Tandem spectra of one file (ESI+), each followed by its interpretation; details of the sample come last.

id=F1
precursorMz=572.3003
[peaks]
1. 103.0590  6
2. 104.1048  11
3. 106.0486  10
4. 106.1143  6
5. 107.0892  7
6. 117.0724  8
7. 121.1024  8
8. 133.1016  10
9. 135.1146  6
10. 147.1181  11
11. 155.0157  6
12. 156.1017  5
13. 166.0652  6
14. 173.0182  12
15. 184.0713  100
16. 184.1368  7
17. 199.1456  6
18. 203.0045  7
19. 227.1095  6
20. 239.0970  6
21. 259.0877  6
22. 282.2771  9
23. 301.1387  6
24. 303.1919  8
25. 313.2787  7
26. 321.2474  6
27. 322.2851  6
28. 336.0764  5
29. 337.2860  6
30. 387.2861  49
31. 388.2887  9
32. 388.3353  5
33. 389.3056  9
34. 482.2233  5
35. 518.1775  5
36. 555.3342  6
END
Small ions: 133.1016 C10H13+, 106.0486 C3H8NO3+. No formula scored well. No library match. Retention 6.3 min.

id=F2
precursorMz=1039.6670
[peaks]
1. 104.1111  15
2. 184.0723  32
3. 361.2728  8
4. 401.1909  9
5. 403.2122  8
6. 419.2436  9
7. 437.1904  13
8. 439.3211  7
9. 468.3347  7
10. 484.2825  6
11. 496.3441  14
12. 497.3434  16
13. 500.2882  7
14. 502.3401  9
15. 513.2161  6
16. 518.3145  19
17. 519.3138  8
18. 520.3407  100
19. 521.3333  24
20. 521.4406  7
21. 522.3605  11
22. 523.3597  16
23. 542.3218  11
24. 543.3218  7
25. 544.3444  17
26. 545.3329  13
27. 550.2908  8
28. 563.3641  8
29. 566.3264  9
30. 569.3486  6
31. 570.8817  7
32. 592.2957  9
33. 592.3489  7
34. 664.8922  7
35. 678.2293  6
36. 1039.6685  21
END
Tentative composition C52H101N2O14P2+. Another ion of the same compound would help confirm this. Some main peaks are unassigned, so the spectrum may be mixed. Retention 6.3 min.

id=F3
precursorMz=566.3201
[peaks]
1. 104.0561  9
2. 104.1075  63 "C5H14NO+"
3. 119.0876  9
4. 124.9989  10 "C2H6O4P+"
5. 131.0806  9
6. 136.9391  11
7. 140.1422  13 "C9H18N+"
8. 146.1015  9
9. 149.0281  8
10. 157.1040  8
11. 184.0718  100
12. 185.0522  10
13. 206.0604  12 "C14H8NO+"
14. 207.9996  12 "C5H7NO6P+"
15. 219.1427  9
16. 229.9855  9 "C7H5NO6P+"
17. 254.1294  8
18. 274.9540  10
19. 282.2770  10 "C18H36NO+"
20. 286.1746  10 "C11H29NO5P+"
21. 313.3156  9
22. 314.2875  10
23. 321.1616  9 "C18H26O3P+"
24. 326.2977  10
25. 337.1593  9
26. 339.2865  22 "C21H39O3+"
27. 377.0536  9
28. 393.3850  10
29. 481.2220  18 "C24H36NO7P+•"
30. 482.2380  10
31. 483.2458  31 "C25H40O7P+ (C5H9N lost)"
32. 491.7696  9
33. 505.1996  11
34. 507.2461  24 "C27H40O7P+ (C3H9N lost)"
35. 508.2502  31
36. 523.1724  14
END
Probably PC 22:5, C30H50NO8P, as [M+H-H2O]+. Retention 6.4 min.

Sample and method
Source: Homo sapiens
Mass spectrometer: maXis
Study design: Sputum from cystic fibrosis patients was cultured at different pH values (5 to 8.5) to see how pH changes the sputum metabolome. Each patient sample is compared across the pH series, with uncultured sputum and a control series (Con) also included.
Treatment: uncultured sputum
Clinical group: cystic fibrosis
Material: cystic fibrosis sputum
Project: WinCF pH Experiment Dec 2015
